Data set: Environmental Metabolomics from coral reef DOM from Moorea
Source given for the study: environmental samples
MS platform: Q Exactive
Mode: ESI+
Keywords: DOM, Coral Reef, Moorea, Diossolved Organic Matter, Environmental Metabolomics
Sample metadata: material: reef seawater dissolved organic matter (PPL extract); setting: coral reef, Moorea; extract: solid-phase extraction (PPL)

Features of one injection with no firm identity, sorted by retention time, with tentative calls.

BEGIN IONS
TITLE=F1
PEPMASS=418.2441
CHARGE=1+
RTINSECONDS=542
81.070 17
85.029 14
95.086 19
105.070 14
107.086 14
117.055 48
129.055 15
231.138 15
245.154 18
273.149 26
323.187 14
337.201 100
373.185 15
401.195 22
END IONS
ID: Ion C20H36NO8+, likely [M+NH4]+ of C20H32O8; structure open. This scan alone may not settle the call. Confidence 0.78.

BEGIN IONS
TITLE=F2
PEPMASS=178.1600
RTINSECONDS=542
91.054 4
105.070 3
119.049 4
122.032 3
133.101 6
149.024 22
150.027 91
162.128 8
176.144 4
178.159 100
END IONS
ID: Assigned ions: 162.128 C11H16N+, 133.101 C10H13+. Composition C12H20N+; not identified further. Much of the strong signal is not assigned to this ion.

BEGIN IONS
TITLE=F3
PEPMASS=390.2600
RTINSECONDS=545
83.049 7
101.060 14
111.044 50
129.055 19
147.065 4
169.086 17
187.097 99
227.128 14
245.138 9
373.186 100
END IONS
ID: By mass alone: 129.055 C6H9O3+, 111.044 C6H7O2+, 101.060 C5H9O2+, 83.049 C5H7O+.

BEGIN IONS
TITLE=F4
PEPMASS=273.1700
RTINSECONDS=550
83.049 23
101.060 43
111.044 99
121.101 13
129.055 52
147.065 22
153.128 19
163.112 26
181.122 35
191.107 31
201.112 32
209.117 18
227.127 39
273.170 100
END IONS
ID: Assigned ions: 129.055 C6H9O3+, 111.044 C6H7O2+. Best ion formula, uncertain: C14H25O5+. Confidence 0.84.

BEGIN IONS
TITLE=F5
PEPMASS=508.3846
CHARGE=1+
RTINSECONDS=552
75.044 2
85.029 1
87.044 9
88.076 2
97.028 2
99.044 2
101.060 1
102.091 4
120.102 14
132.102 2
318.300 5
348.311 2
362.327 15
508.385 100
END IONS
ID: Candidate ion formulas, none certain: C26H54NO8+ (score 0.77, explains 100%). Assuming C26H54NO8+: main product ions: 362.327 C20H44NO4+, 348.311 C19H42NO4+, 318.300 C18H40NO3+, 87.044 C4H7O2+. Neutral losses: C6H10O4 to 362.327.

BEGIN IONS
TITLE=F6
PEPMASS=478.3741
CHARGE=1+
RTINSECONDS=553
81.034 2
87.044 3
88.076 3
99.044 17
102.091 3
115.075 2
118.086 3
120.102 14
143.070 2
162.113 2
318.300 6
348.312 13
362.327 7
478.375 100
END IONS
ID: Candidate ion formulas, none certain: C25H52NO7+ (score 0.79, explains 100%). Assuming C25H52NO7+: fragment formulas: 362.327 C20H44NO4+, 348.312 C19H42NO4+, 318.300 C18H40NO3+, 143.070 C7H11O3+, 99.044 C5H7O2+, 87.044 C4H7O2+.

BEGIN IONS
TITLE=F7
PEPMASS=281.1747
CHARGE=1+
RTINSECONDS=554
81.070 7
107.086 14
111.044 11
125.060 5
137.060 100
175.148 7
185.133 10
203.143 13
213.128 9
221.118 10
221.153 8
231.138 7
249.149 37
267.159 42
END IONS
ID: Fragment formulas: 267.159 C15H23O4+, 249.149 C15H21O3+, 203.143 C14H19O+, 137.060 C8H9O2+, 111.044 C6H7O2+, 107.086 C8H11+. Ion C16H25O4+, likely [M+H]+ of C16H24O4; structure open. Confidence 0.86.

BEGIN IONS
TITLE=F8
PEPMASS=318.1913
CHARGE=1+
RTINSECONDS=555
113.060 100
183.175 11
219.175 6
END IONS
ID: Best ion formula, uncertain: C15H28NO6+. This scan alone may not settle the call. Confidence 0.89.

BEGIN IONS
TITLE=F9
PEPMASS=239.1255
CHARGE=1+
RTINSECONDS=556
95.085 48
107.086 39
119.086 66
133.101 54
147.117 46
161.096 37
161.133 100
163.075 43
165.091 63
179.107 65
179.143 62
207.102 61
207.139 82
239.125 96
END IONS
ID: Fragment formulas: 179.107 C11H15O2+, 165.091 C10H13O2+, 147.117 C11H15+, 133.101 C10H13+, 119.086 C9H11+, 95.085 C7H11+. Ion C11H20NaO4+, likely [M+Na]+ of C11H20O4; structure open. Confidence 0.93.

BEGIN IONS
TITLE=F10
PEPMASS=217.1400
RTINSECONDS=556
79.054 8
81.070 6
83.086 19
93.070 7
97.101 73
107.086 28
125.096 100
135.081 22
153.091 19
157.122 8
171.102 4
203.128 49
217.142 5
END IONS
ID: Unknown.

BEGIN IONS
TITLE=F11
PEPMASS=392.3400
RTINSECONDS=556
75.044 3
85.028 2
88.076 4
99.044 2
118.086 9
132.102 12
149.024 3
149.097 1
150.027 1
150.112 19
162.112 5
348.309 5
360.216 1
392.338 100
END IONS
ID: Fragment formulas: 150.112 C6H16NO3+, 132.102 C6H14NO2+. Best ion formula, uncertain: C21H46NO5+. Confidence 0.52.

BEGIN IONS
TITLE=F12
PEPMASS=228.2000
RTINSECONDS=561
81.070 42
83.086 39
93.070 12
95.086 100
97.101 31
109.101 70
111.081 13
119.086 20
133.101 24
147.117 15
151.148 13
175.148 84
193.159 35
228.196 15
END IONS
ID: No confident match or formula.

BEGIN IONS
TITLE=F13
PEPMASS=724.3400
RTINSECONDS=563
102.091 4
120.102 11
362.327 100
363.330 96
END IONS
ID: Best ion formula, uncertain: C32H54NO17+. Likely class: Carboxylic acids and derivatives. This scan alone may not settle the call. Confidence 0.88.

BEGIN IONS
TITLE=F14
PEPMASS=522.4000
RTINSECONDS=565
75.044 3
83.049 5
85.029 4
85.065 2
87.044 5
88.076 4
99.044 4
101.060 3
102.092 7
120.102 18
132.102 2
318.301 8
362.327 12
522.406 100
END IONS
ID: Candidate ion formulas, none certain: C27H56NO8+ (score 0.72, explains 100%). By mass alone: 120.102 C5H14NO2+, 102.092 C5H12NO+, 88.076 C4H10NO+, 87.044 C4H7O2+, 83.049 C5H7O+.

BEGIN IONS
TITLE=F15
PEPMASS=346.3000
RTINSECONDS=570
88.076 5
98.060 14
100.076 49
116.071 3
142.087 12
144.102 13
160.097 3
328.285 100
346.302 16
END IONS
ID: By mass alone: 144.102 C7H14NO2+, 142.087 C7H12NO2+, 100.076 C5H10NO+, 98.060 C5H8NO+.

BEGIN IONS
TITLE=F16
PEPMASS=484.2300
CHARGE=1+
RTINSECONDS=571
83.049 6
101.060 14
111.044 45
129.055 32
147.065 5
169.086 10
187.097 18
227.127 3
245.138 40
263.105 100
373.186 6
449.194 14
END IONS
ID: Candidate ion formulas, none certain: C22H34N3O9+ (score 0.26, explains 96%). Neutral losses: H2O + NH3 to 449.194. By mass alone: 129.055 C6H9O3+, 111.044 C6H7O2+, 101.060 C5H9O2+, 83.049 C5H7O+.

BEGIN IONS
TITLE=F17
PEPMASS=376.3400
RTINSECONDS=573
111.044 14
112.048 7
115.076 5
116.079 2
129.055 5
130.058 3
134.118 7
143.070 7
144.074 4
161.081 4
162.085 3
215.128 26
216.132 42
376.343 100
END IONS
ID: By mass alone: 143.070 C7H11O3+, 134.118 C6H16NO2+, 129.055 C6H9O3+, 115.076 C6H11O2+, 111.044 C6H7O2+.

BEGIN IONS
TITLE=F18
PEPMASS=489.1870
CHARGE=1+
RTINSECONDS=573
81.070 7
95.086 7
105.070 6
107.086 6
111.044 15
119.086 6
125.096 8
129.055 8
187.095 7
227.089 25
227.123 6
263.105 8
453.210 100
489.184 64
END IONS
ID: Neutral losses: HCl to 453.210. By mass alone: 129.055 C6H9O3+, 125.096 C8H13O+, 111.044 C6H7O2+, 95.086 C7H11+, 81.070 C6H9+.

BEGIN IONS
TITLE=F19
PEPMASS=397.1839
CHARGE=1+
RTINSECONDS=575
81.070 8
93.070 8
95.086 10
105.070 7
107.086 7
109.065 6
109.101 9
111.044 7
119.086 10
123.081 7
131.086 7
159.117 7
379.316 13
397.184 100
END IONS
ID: Ion C18H30NaO8+, likely [M+Na]+ of C18H30O8; structure open. This scan alone may not settle the call. Confidence 0.89.

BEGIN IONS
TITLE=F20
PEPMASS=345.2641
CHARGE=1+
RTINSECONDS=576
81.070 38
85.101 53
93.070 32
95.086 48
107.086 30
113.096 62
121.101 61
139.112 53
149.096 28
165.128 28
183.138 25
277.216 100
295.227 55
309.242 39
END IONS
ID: Main product ions: 277.216 C18H29O2+, 113.096 C7H13O+. A weak lead: FA 18:1;O3 methyl ester, C19H36O5, [M+H]+. Confidence 0.54.

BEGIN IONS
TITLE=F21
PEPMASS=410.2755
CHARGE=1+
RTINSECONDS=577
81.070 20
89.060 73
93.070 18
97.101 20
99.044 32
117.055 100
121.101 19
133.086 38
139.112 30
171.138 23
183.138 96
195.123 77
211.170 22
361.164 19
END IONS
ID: Main product ions: 183.138 C11H19O2+, 117.055 C5H9O3+. Ion C19H40NO8+, likely [M+NH4]+ of C19H36O8; structure open. Confidence 0.76.

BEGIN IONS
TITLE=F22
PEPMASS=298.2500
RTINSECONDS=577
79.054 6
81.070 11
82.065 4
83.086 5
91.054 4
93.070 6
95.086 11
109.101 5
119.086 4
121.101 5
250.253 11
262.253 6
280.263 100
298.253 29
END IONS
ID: By mass alone: 95.086 C7H11+, 93.070 C7H9+, 83.086 C6H11+, 81.070 C6H9+, 79.054 C6H7+.

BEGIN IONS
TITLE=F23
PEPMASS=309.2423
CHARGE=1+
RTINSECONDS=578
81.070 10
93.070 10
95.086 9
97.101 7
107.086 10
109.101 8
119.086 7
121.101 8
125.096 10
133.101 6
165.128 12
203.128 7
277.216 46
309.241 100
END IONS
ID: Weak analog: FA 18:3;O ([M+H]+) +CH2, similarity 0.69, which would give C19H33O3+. Candidate ion formulas, none certain: C19H33O3+ (score 0.84, explains 96%). Assuming C19H33O3+: main product ions: 277.216 C18H29O2+, 165.128 C11H17O+. Neutral losses: CH4O to 277.216.

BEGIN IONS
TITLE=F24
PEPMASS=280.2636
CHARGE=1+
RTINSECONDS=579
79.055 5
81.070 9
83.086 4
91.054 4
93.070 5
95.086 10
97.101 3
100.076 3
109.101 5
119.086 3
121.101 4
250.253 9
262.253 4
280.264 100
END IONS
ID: Main product ions: 95.086 C7H11+, 81.070 C6H9+. A weak lead: SPB 18:2;O2, C18H35NO2, [M+H-H2O]+. Confidence 0.60.

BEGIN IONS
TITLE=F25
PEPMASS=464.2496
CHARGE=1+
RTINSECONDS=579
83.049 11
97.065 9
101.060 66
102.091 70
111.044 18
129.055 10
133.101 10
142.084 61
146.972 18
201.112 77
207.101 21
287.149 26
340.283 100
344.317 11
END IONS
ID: Best ion formula, uncertain: C21H38NO10+. This ion alone may not settle the call. Confidence 0.87.

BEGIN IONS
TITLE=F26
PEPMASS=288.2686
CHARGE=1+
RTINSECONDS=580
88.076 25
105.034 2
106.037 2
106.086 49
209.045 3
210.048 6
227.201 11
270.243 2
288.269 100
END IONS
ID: Best ion formula, uncertain: C20H34N+. This ion alone may not settle the call.

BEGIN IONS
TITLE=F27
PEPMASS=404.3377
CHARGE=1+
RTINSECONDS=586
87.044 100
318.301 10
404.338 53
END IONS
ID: Fragments: 318.301 C18H40NO3+, 87.044 C4H7O2+. Best ion formula, uncertain: C22H46NO5+. Confidence 0.83.

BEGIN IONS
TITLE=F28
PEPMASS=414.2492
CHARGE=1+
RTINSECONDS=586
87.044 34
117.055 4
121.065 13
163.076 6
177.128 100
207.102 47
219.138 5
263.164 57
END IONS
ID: Main product ions: 263.164 C16H23O3+, 207.102 C12H15O3+, 177.128 C12H17O+, 163.076 C10H11O2+, 121.065 C8H9O+, 87.044 C4H7O2+. Ion C21H36NO7+, likely [M+NH4]+ of C21H32O7; structure open. Likely class: Benzene and substituted derivatives. Confidence 0.88.

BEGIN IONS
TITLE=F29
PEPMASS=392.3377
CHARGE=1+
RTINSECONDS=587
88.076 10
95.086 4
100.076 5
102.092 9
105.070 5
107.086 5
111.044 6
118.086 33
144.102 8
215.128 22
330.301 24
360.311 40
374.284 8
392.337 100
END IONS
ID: Fragment formulas: 360.311 C20H42NO4+, 330.301 C19H40NO3+, 118.086 C5H12NO2+. Best ion formula, uncertain: C21H46NO5+. Confidence 0.53.
